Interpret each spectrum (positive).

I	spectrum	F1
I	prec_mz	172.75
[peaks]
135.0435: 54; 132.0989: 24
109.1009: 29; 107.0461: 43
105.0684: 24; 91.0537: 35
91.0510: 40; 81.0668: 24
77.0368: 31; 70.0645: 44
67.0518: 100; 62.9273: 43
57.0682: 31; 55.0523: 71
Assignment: No formula scored well. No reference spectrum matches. RT 12.1 min.

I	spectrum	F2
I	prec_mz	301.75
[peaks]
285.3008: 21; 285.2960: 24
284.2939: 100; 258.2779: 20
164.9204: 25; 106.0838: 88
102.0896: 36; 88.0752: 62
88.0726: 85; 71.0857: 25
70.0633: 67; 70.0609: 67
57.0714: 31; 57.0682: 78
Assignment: Low-mass fragments fit 71.0857 C5H11+. No formula scored well. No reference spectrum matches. RT 12.1 min.

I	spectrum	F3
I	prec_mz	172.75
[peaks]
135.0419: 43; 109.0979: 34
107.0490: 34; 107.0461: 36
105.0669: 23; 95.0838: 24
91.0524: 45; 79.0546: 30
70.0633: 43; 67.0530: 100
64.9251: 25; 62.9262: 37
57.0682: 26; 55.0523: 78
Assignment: No formula scored well. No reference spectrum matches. RT 12.1 min.

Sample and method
Organism listed for the study: Water
Study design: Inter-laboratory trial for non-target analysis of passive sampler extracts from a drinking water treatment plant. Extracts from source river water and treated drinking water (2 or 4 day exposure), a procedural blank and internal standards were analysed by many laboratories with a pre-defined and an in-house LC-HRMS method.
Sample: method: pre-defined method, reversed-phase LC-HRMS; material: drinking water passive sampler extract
Tags: Network
